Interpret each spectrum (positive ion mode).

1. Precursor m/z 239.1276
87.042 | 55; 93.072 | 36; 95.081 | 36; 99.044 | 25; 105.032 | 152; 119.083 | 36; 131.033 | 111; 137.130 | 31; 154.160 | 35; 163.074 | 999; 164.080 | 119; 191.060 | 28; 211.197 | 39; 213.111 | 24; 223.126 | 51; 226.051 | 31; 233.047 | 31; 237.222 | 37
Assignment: Ion C13H19O4+, likely [M+H]+ of C13H18O4; structure open. Likely class: Benzene and substituted derivatives. This scan alone may not settle the call. Estimated probability 0.93. Retention time: 4.0 min.
Ranked candidates for C13H18O4 [M+H]+: 1-(2-hydroxypropoxy)propan-2-yl benzoate, CC(O)COCC(C)OC(=O)c1ccccc1 (17%); 1-(1-hydroxypropan-2-yloxy)propan-2-yl benzoate, CC(CO)OCC(C)OC(=O)c1ccccc1 (8%); 2-(2-hydroxypropoxy)propyl benzoate, CC(O)COC(C)COC(=O)c1ccccc1 (8%); 3-(3-hydroxypropoxy)propyl benzoate, O=C(OCCCOCCCO)c1ccccc1 (5%); 2-(1-hydroxypropan-2-yloxy)propyl benzoate, CC(CO)OC(C)COC(=O)c1ccccc1 (4%); other (58%)
Peak assignments: 163.074: C10H11O2+ (C3H8O2 lost); 131.033: C5H7O4+; 105.032: C7H5O+

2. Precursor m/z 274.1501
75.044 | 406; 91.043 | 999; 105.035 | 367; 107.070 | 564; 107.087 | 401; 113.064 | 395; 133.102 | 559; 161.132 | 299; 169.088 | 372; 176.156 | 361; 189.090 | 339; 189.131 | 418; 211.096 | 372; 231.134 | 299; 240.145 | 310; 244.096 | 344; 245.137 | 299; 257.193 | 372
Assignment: By mass alone: 107.087 C8H11+, 107.070 C4H11O3+, 75.044 C3H7O2+. Retention time: 4.0 min.

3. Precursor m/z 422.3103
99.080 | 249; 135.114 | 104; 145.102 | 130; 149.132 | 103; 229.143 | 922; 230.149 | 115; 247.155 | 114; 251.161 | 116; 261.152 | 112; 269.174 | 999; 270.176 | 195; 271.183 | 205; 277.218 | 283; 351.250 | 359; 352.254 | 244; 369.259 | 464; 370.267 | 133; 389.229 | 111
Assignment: By mass alone: 145.102 C11H13+. Retention time: 4.0 min.

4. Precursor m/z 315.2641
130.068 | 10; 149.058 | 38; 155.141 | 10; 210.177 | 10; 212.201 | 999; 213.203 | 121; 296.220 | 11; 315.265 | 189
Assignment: Tentatively 2-[3-(decanoylamino)propyl-dimethylazaniumyl]acetate, CCCCCCCCCC(=O)NCCC[N+](C)(C)CC(=O)[O-] (C17H34N2O3, [M+H]+). Estimated probability 0.54. Retention time: 4.0 min.
Ranked candidates for C17H34N2O3 [M+H]+: 2-[3-(decanoylamino)propyl-dimethylazaniumyl]acetate, CCCCCCCCCC(=O)NCCC[N+](C)(C)CC(=O)[O-] (54%); other (46%)
Peak assignments: 315.265: C17H35N2O3+ (precursor); 212.201: C13H26NO+

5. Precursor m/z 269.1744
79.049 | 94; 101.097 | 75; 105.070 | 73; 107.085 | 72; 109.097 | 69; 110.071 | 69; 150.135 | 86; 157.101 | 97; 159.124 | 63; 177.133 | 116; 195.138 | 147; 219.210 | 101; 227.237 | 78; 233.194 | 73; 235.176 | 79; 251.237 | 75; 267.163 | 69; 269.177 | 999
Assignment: By mass alone: 107.085 C8H11+, 105.070 C8H9+. Retention time: 4.0 min.

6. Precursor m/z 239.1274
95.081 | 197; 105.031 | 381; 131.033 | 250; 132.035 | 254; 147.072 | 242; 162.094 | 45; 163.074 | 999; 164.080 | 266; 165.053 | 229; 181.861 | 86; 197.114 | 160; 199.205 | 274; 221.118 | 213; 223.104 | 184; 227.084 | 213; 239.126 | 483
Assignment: Ion C13H19O4+, likely [M+H]+ of C13H18O4; structure open. Some main peaks are unassigned, so the spectrum may be mixed. Retention time: 4.0 min.

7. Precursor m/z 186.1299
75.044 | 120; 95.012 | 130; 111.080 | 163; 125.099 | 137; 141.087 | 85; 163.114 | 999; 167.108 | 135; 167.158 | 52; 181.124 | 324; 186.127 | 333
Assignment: Not annotated. Retention time: 4.0 min.

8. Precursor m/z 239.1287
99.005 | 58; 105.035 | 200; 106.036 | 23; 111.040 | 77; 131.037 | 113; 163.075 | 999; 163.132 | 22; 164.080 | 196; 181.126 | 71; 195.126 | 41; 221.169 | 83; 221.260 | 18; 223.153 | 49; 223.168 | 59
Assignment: Ion C13H19O4+, likely [M+H]+ of C13H18O4; structure open. Likely class: Benzene and substituted derivatives. This scan alone may not settle the call. Estimated probability 0.89. Retention time: 4.0 min.
Ranked candidates for C13H18O4 [M+H]+: 1-(2-hydroxypropoxy)propan-2-yl benzoate, CC(O)COCC(C)OC(=O)c1ccccc1 (16%); 1-(1-hydroxypropan-2-yloxy)propan-2-yl benzoate, CC(CO)OCC(C)OC(=O)c1ccccc1 (7%); 2-(2-hydroxypropoxy)propyl benzoate, CC(O)COC(C)COC(=O)c1ccccc1 (7%); 3-(3-hydroxypropoxy)propyl benzoate, O=C(OCCCOCCCO)c1ccccc1 (5%); 2-(1-hydroxypropan-2-yloxy)propyl benzoate, CC(CO)OC(C)COC(=O)c1ccccc1 (4%); other (61%)
Peak assignments: 163.075: C10H11O2+ (C3H8O2 lost); 105.035: C7H5O+

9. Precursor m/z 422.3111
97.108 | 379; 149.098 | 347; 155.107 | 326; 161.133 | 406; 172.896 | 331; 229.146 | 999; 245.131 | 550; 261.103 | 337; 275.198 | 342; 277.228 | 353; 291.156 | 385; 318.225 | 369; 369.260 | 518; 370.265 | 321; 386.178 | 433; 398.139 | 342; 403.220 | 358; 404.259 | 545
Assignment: By mass alone: 161.133 C12H17+, 155.107 C9H15O2+. Retention time: 4.0 min.

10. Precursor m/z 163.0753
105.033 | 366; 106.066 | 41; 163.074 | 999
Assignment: Ion C10H11O2+, likely [M+H]+ of C10H10O2; structure open. This scan alone may not settle the call. Estimated probability 0.71. Retention time: 4.1 min.
Ranked candidates for C10H10O2 [M+H]+: Allyl benzoate, C=CCOC(=O)c1ccccc1 (11%); Benzoylacetone, CC(=O)CC(=O)c1ccccc1 (6%); [6-(2-methoxyethenyl)cyclohexa-2,4-dien-1-ylidene]methanone, COC=CC1C=CC=CC1=C=O (3%); other (80%)
Peak assignments: 163.074: C10H11O2+ (precursor); 105.033: C7H5O+ (C3H6O lost)

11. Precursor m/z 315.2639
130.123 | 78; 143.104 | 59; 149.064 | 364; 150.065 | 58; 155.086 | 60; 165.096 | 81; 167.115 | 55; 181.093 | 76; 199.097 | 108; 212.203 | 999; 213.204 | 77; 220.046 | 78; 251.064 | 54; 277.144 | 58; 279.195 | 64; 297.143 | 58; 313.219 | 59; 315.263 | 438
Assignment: Ion formula probably C17H35N2O3+. Retention time: 4.1 min.

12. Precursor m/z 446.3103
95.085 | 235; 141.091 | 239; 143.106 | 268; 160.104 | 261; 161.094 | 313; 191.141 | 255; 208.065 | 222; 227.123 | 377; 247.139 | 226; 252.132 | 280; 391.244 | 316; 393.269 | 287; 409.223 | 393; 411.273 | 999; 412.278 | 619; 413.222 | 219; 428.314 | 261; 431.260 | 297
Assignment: Neutral losses: H2O + NH3 to 411.273. By mass alone: 95.085 C7H11+. Retention time: 4.1 min.

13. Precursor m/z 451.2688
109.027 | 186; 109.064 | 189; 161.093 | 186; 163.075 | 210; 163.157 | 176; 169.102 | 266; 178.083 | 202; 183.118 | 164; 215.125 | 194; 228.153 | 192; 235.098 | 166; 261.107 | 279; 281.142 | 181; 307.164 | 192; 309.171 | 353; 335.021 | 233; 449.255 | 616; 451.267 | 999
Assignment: By mass alone: 169.102 C13H13+. Retention time: 4.1 min.

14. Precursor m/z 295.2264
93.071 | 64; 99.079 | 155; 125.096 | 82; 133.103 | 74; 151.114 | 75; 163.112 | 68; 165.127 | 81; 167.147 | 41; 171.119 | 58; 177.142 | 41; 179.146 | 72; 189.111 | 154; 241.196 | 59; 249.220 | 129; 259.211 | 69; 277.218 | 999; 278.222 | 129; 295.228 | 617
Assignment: Ion C18H31O3+, likely [M+H]+ of C18H30O3; structure open. Estimated probability 0.84. Retention time: 4.2 min.
Peak assignments: 295.228: C18H31O3+ (precursor); 277.218: C18H29O2+ (H2O lost); 249.220: C17H29O+ (CH2O2 lost); 241.196: C18H25+ (3 H2O lost); 165.127: C11H17O+; 163.112: C11H15O+; 125.096: C8H13O+

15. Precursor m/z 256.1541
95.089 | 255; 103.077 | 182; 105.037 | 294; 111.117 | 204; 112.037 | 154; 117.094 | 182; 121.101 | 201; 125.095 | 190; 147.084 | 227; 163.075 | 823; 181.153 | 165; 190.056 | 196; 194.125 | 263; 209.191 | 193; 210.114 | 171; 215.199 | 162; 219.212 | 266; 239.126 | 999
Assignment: Ion formula probably C13H22NO4+. Retention time: 4.2 min.

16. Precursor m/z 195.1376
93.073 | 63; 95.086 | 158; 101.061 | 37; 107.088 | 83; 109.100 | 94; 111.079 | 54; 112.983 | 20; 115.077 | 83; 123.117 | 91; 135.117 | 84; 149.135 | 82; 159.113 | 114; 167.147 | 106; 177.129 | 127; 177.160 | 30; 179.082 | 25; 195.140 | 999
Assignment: Neutral losses: C2H4O2 to 135.117. By mass alone: 135.117 C10H15+, 123.117 C9H15+, 95.086 C7H11+. Retention time: 4.2 min.

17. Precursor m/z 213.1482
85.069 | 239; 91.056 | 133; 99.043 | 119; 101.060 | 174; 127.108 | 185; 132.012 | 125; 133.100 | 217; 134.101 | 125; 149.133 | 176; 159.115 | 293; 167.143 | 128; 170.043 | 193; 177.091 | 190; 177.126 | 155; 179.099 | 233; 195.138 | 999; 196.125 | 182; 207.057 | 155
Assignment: Ion C12H21O3+, likely [M+H]+ of C12H20O3; structure open. Estimated probability 0.72. Retention time: 4.2 min.
Ranked candidates for C12H20O3 [M+H]+: 7-hydroxy-2,8-dimethyl-11-oxabicyclo[6.2.1]undecan-3-one, CC1C(=O)CCCC(O)C2(C)CCC1O2 (12%); other (88%)
Peak assignments: 195.138: C12H19O2+ (H2O lost); 177.126: C12H17O+ (2 H2O lost); 167.143: C11H19O+ (CH2O2 lost); 159.115: C12H15+ (3 H2O lost); 149.133: C11H17+ (CH2O2 + H2O lost); 133.100: C10H13+ (C2H8O3 lost); 101.060: C5H9O2+; 99.043: C5H7O2+

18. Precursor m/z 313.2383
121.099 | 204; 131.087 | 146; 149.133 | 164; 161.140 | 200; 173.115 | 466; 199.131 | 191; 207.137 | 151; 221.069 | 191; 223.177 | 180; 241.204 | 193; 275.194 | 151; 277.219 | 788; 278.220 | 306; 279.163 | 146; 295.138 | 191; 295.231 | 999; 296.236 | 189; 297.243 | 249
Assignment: Ion formula probably C18H33O4+. Some main peaks are unassigned, so the spectrum may be mixed. Retention time: 4.2 min.

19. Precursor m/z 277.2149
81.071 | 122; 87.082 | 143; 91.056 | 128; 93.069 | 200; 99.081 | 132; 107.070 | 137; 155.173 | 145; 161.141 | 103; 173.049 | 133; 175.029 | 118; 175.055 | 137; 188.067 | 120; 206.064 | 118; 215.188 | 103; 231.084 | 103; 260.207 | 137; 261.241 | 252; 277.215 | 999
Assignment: Ion formula probably C18H29O2+. This scan alone may not settle the call. Some main peaks are unassigned, so the spectrum may be mixed. Retention time: 4.2 min.

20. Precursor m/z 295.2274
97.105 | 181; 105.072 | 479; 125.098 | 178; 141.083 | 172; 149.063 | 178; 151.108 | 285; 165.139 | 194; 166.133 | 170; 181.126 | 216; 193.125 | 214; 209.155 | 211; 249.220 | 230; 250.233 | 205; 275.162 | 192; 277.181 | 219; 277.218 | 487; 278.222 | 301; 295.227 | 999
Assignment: Ion formula probably C18H31O3+. Some main peaks are unassigned, so the spectrum may be mixed. Retention time: 4.2 min.

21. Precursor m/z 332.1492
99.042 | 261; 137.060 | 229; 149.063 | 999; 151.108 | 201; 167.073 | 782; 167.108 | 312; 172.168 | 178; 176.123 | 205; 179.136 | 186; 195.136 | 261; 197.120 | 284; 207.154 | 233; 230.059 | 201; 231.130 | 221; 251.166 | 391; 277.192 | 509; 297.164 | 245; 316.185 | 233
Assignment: Ion formula probably C18H22NO5+. Some main peaks are unassigned, so the spectrum may be mixed. Retention time: 4.2 min.

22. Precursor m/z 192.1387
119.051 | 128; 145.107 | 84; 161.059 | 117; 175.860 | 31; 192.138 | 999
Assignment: Ion formula probably C12H18NO+. Retention time: 4.2 min.

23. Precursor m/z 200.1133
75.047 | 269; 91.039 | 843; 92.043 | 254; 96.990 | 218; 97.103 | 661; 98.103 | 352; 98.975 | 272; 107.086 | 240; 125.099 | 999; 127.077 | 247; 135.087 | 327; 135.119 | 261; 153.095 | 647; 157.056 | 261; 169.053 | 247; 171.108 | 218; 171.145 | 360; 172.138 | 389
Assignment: Ion formula C6H18NO6+; adduct and structure open. This scan alone may not settle the call. Some main peaks are unassigned, so the spectrum may be mixed. Retention time: 4.3 min.

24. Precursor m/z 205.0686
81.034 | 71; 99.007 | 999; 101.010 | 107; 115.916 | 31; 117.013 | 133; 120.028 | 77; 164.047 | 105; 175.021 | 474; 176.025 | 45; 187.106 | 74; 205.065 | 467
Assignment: Ion C6H14NaO6+, likely [M+Na]+ of C6H14O6; structure open. Another ion of the same compound would help confirm this. Estimated probability 0.76. Retention time: 4.3 min.
Peak assignments: 175.021: C4H8NaO6+ (C2H6 lost); 99.007: C4H3O3+; 81.034: C5H5O+

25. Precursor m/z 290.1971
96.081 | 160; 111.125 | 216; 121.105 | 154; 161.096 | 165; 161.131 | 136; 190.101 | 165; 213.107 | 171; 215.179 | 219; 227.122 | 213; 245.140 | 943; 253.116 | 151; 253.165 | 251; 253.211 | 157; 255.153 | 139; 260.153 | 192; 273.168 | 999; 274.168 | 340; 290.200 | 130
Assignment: Neutral losses: C2H7N to 245.140. By mass alone: 96.081 C6H10N+. Retention time: 4.3 min.

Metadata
Species: Homo sapiens
Instrument: maXis
Preparation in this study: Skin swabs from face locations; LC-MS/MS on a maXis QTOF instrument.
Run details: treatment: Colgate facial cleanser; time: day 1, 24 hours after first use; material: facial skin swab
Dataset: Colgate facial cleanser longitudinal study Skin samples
